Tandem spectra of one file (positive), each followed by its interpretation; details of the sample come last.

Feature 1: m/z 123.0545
78.035/7,79.042/4,80.048/27 (C5H6N+),83.061/5,84.042/4,96.044/4 (C5H6NO+),97.046/4,123.055/100 (precursor)
Likely Nicotinamide, NC(=O)c1cccnc1 (C6H6N2O, [M+H]+). Likely class: Pyridines and derivatives. tR 5.8 min.
Ranked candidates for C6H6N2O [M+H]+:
Nicotinamide, NC(=O)c1cccnc1 (0.87)
none of these (0.13)

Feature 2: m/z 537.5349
281.294/13 (C18H37N2+),282.279/100 (C18H36NO+),283.282/19,299.305/10 (C18H39N2O+),537.535/5 (precursor)
[M+H]+ of C34H68N2O2; a weak lead is N-[2-(hexadecanoylamino)ethyl]hexadecanamide, CCCCCCCCCCCCCCCC(=O)NCCNC(=O)CCCCCCCCCCCCCCC or something close to it. tR 6.3 min.
Ranked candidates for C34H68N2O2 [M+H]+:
N-[2-(hexadecanoylamino)ethyl]hexadecanamide, CCCCCCCCCCCCCCCC(=O)NCCNC(=O)CCCCCCCCCCCCCCC (0.68)
none of these (0.32)

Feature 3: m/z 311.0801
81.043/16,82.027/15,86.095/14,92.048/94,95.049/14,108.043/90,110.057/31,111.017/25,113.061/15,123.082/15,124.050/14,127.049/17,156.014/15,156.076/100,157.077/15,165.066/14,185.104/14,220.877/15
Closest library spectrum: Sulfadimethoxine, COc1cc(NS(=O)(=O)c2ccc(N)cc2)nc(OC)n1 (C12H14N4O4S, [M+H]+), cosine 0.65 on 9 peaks; too weak to name it. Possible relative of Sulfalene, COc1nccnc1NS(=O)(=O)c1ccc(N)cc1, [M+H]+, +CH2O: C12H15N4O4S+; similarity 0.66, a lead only. No formula scored well. Fragments with one fitting formula: 86.095 C5H12N+. tR 5.3 min.

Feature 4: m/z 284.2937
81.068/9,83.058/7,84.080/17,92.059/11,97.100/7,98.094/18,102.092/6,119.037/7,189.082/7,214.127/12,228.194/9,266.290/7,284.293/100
Tentative composition C18H38NO+. tR 4.8 min.

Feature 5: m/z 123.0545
78.032/13 (C5H4N+),80.049/59 (C5H6N+),81.049/13,83.059/17,94.027/5 (C5H4NO+),95.058/5 (C5H7N2+),96.043/9 (C5H6NO+),107.068/7,108.067/4,123.055/100 (precursor)
Likely Nicotinamide, NC(=O)c1cccnc1 (C6H6N2O, [M+H]+). Likely class: Pyridines and derivatives. tR 6.5 min.
Ranked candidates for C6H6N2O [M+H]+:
Nicotinamide, NC(=O)c1cccnc1 (0.86)
Isonicotinamide, NC(=O)c1ccncc1 (0.06)
none of these (0.08)

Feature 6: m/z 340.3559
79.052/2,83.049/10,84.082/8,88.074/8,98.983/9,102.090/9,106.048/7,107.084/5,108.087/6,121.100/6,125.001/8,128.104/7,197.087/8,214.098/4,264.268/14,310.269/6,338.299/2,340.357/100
Ion formula C22H46NO+; adduct and structure open. This scan alone may not settle the call. tR 5.2 min.

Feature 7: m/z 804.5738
81.069/11 (C6H9+),83.085/6 (C6H11+),86.095/20 (C5H12N+),95.085/11 (C7H11+),97.101/5 (C7H13+),102.054/16 (C4H8NO2+),125.000/13,184.073/100,185.076/5,603.537/26,604.537/10,605.549/7 (C39H73O4+)
Tentative composition C43H83NO10P+. tR 6.0 min.
Ranked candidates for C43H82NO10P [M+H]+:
CCCCCCCCC=CCCCCCCCC(=O)OC(COC(=O)CCCCCCCCCCCCCCCCC)COP(=O)(O)OCCNCC(=O)O (0.15)
none of these (0.85)

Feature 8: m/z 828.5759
79.053/5 (C6H7+),81.068/6,86.096/21 (C5H12N+),93.069/6,95.085/7 (C7H11+),102.054/12 (C4H8NO2+),124.999/14,184.073/100,185.074/5,341.304/4 (C21H41O3+),629.549/12,630.557/5
Tentative composition C43H84NNaO10P+. This ion alone may not settle the call. tR 6.6 min.

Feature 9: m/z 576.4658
77.005/17 (C2H5OS+),85.100/10 (C6H13+),86.098/13,104.999/100 (C3H5O2S+),106.004/7,184.073/13,273.193/6,345.209/20,439.341/6,531.407/33 (C30H59O5S+),532.413/15
Tentative composition C32H66NO5S+. tR 5.6 min.
Ranked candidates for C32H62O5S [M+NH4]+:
CCCCCCCCCCCCCCOC(=O)CCS(=O)CCC(=O)OCCCCCCCCCCCC (in silico) (0.10)
none of these (0.90)

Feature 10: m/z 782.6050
79.054/7 (C6H7+),81.069/15 (C6H9+),83.085/11 (C6H11+),86.096/26 (C5H12N+),93.069/9 (C7H9+),95.085/16 (C7H11+),97.101/5 (C7H13+),105.068/5 (C8H9+),107.085/6 (C8H11+),109.099/6,121.100/5 (C9H13+),124.999/21,184.073/100,292.298/4 (C20H38N+),391.321/12,393.336/11 (C25H45O3+),641.588/4 (C43H77O3+),782.605/4 (precursor)
Tentative composition C45H85NO7P+. Likely class: Glycerophospholipids. tR 6.3 min.

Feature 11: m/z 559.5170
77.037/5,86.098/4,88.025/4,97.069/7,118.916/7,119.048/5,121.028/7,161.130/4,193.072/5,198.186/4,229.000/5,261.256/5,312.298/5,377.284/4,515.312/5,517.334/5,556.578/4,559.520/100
Ion formula C34H68N2NaO2+; adduct and structure open. This ion alone may not settle the call. tR 6.3 min.

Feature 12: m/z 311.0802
80.050/6 (C5H6N+),82.027/7,89.066/5,92.049/47 (C6H6N+ (piece *c1ccc(N)cc1)),96.066/7,108.043/48 (C6H6NO+),109.045/9,113.070/5 (C5H9N2O+),119.086/6 (C9H11+),124.049/7 (C5H6N3O+),125.065/8,142.058/5,149.089/6,156.011/26 (C6H6NO2S+ (piece *S(=O)(=O)c1ccc(N)cc1)),156.075/100 (C6H10N3O2+ (piece *Nc1cc(OC)nc(OC)n1)),172.053/5 (C6H10N3OS+),293.179/8,311.081/29 (precursor)
Likely Sulfadimethoxine, COc1cc(NS(=O)(=O)c2ccc(N)cc2)nc(OC)n1 (C12H14N4O4S, [M+H]+). Likely class: Benzene and substituted derivatives. This scan alone may not settle the call. tR 6.4 min.
Ranked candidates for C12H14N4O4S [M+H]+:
Sulfadimethoxine, COc1cc(NS(=O)(=O)c2ccc(N)cc2)nc(OC)n1 (0.71)
sulphamoprine, COc1cc(OC)nc(NS(=O)(=O)c2ccc(N)cc2)n1 (0.11)
none of these (0.18)

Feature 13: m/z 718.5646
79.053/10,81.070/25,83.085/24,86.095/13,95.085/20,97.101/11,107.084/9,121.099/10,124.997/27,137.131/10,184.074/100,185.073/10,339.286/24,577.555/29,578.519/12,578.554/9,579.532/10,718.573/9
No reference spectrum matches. No formula scored well. Fragments with one fitting formula: 97.101 C7H13+, 86.095 C5H12N+, 83.085 C6H11+, 81.070 C6H9+. tR 6.3 min.

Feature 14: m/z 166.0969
83.056/30,94.936/6,124.085/100 (C6H10N3+)
Tentative composition C8H12N3O+. tR 6.1 min.

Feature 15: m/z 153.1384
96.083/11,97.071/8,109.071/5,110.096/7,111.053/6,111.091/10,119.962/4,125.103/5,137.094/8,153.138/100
Ion formula C9H17N2+; adduct and structure open. tR 6.1 min.

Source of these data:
Organisms in the study include: Mus musculus, Trypanosoma cruzi
Acquired on: maXis
Title: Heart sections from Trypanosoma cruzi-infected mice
